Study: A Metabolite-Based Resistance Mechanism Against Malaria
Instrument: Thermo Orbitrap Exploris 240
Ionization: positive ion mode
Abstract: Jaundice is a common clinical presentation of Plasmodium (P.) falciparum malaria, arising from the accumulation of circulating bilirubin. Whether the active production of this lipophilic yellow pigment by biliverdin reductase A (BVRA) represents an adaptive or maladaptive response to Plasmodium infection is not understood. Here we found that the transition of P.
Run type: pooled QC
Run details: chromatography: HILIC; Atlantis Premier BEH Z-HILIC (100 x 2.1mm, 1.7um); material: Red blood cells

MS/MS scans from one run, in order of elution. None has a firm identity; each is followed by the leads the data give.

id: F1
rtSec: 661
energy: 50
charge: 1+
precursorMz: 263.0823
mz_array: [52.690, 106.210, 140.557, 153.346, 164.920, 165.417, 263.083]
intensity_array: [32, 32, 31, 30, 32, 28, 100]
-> Best ion formula, uncertain: C8H20KN2O3S+. Another ion of the same compound would help confirm this. Much of the strong signal is not assigned to this ion.

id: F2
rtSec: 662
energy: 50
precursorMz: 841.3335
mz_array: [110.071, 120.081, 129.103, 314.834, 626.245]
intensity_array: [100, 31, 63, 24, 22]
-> Fragments with one fitting formula: 120.081 C8H10N+, 110.071 C5H8N3+. The spectrum may be mixed.

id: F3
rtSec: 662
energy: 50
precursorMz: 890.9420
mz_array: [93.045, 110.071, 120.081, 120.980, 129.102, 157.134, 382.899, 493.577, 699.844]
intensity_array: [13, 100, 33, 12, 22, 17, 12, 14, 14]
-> Fragments with one fitting formula: 129.102 C6H13N2O+, 110.071 C5H8N3+, 93.045 C5H5N2+.

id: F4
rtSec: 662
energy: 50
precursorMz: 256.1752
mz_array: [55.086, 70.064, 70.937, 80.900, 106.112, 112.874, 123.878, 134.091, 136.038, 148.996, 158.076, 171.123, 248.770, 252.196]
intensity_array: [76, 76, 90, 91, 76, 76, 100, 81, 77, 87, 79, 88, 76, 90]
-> The ion is C10H26NO6+. Another ion of the same compound would help confirm this. Much of the strong signal is not assigned to this ion.

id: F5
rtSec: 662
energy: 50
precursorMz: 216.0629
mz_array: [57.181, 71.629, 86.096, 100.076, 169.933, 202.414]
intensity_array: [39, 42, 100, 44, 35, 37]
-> Best ion formula, uncertain: C5H15NO6P+. This scan alone may not settle the call. Much of the strong signal is not assigned to this ion.

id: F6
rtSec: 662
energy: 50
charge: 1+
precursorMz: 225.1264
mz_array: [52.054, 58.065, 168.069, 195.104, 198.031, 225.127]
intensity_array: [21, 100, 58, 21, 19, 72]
assignment: [null, "C3H8N+", "C5H14NO3S+ loss of C3H7N", null, null, "precursor"]
-> Likely formula C8H20N2O3S ([M+H]+, ion C8H21N2O3S+).

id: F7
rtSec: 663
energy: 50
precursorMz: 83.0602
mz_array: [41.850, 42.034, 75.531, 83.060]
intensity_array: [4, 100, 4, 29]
assignment: [null, "C2H4N+ loss of C2H3N", null, "precursor"]
-> The ion is C4H7N2+. This scan alone may not settle the call.

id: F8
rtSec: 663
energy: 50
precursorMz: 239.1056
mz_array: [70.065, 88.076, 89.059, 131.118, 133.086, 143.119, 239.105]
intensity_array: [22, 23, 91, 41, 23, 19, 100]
assignment: ["C4H8N+", "C4H10NO+", "C4H9O2+", "C6H15N2O+ from *N1CCN(CCO)CC1", "C6H13O3+", null, "precursor"]
-> [M+H]+ of C8H18N2O4S, probably 4-(2-Hydroxyethyl)-1-piperazineethanesulfonic acid, O=S(=O)(O)CCN1CCN(CCO)CC1. Class: Diazinanes. The spectrum may be mixed.
Chance of each structure for C8H18N2O4S [M+H]+: 4-(2-Hydroxyethyl)-1-piperazineethanesulfonic acid, O=S(=O)(O)CCN1CCN(CCO)CC1, p=83%; not listed, p=17%

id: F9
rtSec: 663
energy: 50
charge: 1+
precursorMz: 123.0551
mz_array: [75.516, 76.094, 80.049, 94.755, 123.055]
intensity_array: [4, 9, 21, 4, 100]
assignment: [null, null, "C5H6N+ loss of HNCO", null, "precursor"]
-> Likely formula C6H6N2O ([M+H]+, ion C6H7N2O+). This scan alone may not settle the call.
Chance of each structure for C6H6N2O [M+H]+: Nicotinamide, NC(=O)c1cccnc1, p=39%; Isonicotinamide, NC(=O)c1ccncc1, p=10%; 4H-pyrrolo[1,2-e][1,2,5]oxadiazine, C1=NOc2cccn2C1, p=6%; not listed, p=45%

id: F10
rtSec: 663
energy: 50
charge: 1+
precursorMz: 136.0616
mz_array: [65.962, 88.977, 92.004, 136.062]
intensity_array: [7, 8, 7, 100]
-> Best ion formula, uncertain: C5H6N5+.

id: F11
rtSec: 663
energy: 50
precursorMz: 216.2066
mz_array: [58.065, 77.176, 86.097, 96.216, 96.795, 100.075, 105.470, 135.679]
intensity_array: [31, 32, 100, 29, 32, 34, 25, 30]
assignment: ["C3H8N+", null, "C5H12N+", null, null, "C5H10NO+", null, null]
-> Likely formula C11H25N3O ([M+H]+, ion C11H26N3O+). The spectrum may be mixed.
Chance of each structure for C11H25N3O [M+H]+: N,N-bis[3-(dimethylamino)propyl]formamide, CN(C)CCCN(C=O)CCCN(C)C, p=7%; CN(C)CCCN(C)CC1COCCN1, p=3%; not listed, p=90%

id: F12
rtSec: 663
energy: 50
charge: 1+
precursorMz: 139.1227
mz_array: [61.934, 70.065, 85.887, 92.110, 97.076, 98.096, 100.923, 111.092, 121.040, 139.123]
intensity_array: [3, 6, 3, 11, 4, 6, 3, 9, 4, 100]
assignment: [null, "C4H8N+ loss of C4H7N", null, null, "C5H9N2+ loss of C3H6", "C6H12N+ loss of C2H3N", null, "C6H11N2+ loss of C2H4", null, "precursor"]
-> The ion is C8H15N2+.

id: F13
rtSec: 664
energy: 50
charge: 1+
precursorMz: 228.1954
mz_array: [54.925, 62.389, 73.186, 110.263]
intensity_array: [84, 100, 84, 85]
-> Best ion formula, uncertain: C13H26NO2+. This scan alone may not settle the call. Much of the strong signal is not assigned to this ion.

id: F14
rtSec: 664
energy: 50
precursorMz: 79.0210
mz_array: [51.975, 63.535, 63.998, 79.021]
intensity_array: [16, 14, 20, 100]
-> The ion is C2H7OS+. This scan alone may not settle the call.

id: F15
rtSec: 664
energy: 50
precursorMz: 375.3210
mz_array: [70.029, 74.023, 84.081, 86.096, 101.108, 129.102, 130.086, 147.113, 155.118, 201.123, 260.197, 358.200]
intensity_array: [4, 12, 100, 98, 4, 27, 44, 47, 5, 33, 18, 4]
assignment: [null, "C2H4NO2+", "C5H10N+", "C5H12N+", "C5H13N2+", "C6H13N2O+", "C6H12NO2+", "C6H15N2O2+", "C8H15N2O+", "C9H17N2O3+", null, null]
-> The ion is C20H43N2O4+. This scan alone may not settle the call. The spectrum may be mixed.

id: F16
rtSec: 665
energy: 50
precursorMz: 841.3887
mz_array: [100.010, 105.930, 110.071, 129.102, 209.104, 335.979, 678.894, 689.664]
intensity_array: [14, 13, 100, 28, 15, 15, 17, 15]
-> Fragments with one fitting formula: 129.102 C6H13N2O+, 110.071 C5H8N3+. The spectrum may be mixed.

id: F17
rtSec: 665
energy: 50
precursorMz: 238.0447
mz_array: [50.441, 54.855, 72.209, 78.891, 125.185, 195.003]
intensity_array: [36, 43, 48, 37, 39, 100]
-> Best ion formula, uncertain: C5H14NNaO6P+. This scan alone may not settle the call. Much of the strong signal is not assigned to this ion.

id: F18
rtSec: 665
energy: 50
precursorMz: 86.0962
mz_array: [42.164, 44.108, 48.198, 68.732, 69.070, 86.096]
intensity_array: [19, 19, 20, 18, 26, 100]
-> The ion is C5H12N+. This scan alone may not settle the call.

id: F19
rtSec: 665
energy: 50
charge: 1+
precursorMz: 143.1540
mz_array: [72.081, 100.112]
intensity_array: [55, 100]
assignment: ["C4H10N+ loss of C4H9N", "C6H14N+ loss of C2H5N"]
-> The ion is C8H19N2+. The spectrum may be mixed.

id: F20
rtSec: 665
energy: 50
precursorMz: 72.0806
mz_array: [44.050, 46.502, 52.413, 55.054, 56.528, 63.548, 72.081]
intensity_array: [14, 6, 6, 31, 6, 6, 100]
assignment: ["C2H6N+ loss of C2H4", null, null, "C4H7+ loss of NH3", null, null, "precursor"]
-> Likely formula C4H9N ([M+H]+, ion C4H10N+).
Chance of each structure: Pyrrolidine, C1CCNC1 as [M+H]+, p=22%; 1-aminobutan-2-ol, CCC(O)CN as [M+H-H2O]+, p=3%; not listed, p=75%

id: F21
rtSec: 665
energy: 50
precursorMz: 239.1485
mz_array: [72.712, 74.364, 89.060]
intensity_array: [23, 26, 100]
assignment: [null, null, "C4H9O2+"]
-> The ion is C10H23O6+. This scan alone may not settle the call.
Chance of each structure for C10H22O6 [M+H]+: pentaethylene glycol, OCCOCCOCCOCCOCCO, p=41%; not listed, p=59%

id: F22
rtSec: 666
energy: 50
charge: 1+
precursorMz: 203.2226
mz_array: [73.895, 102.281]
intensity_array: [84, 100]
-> The ion is C10H27N4+. This scan alone may not settle the call. Much of the strong signal is not assigned to this ion.

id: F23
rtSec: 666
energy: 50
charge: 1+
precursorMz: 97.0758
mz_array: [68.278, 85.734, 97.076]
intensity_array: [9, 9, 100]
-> The ion is C5H9N2+. This scan alone may not settle the call.

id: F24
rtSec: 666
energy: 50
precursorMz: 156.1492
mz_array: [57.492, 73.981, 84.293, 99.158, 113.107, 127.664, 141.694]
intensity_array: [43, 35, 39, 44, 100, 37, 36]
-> The ion is C8H18N3+. This scan alone may not settle the call. Much of the strong signal is not assigned to this ion.

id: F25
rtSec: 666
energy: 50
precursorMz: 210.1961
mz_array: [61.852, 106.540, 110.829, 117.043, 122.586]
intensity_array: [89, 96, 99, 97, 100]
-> Best ion formula, uncertain: C12H24N3+. This scan alone may not settle the call. Much of the strong signal is not assigned to this ion.

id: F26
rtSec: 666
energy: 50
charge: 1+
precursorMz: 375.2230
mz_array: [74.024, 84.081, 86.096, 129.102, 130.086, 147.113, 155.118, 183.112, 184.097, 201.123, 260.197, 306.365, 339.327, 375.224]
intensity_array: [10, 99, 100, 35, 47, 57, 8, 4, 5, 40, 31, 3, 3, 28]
assignment: ["C2H4NO2+", "C5H10N+", "C5H12N+", "C6H13N2O+", "C6H12NO2+", "C6H15N2O2+", "C8H15N2O+", "C9H15N2O2+", "C9H14NO3+", "C9H17N2O3+", "C12H26N3O3+", null, null, "precursor"]
-> Tentatively aspartylisoleucyllysine, CCC(C)C(NC(=O)C(N)CC(=O)O)C(=O)NC(CCCCN)C(=O)O or a related isomer (C16H30N4O6, [M+H]+).
Chance of each structure for C16H30N4O6 [M+H]+: aspartylleucyllysine, CC(C)CC(NC(=O)C(N)CC(=O)O)C(=O)NC(CCCCN)C(=O)O, p=10%; aspartylisoleucyllysine, CCC(C)C(NC(=O)C(N)CC(=O)O)C(=O)NC(CCCCN)C(=O)O, p=9%; not listed, p=81%

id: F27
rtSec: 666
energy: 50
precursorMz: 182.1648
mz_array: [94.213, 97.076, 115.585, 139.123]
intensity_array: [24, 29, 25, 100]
assignment: [null, "C5H9N2+ loss of C5H11N", null, "C8H15N2+ loss of C2H5N"]
-> The ion is C10H20N3+.

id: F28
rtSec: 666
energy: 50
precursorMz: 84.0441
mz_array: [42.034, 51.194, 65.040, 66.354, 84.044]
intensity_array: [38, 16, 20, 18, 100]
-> The ion is C4H6NO+. This scan alone may not settle the call.

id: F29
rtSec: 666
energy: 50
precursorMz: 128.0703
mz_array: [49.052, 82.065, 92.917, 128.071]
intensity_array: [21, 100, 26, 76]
assignment: [null, "C5H8N+ loss of CH2O2", null, "precursor"]
-> Likely formula C6H9NO2 ([M+H]+, ion C6H10NO2+). Class: Carboxylic acids and derivatives.
Chance of each structure for C6H9NO2 [M+H]+: 2,3,4,5-tetrahydropyridine-2-carboxylic acid, O=C(O)C1CCCC=N1, p=10%; 4-Methylene-proline, C=C1CNC(C(=O)O)C1, p=4%; not listed, p=86%
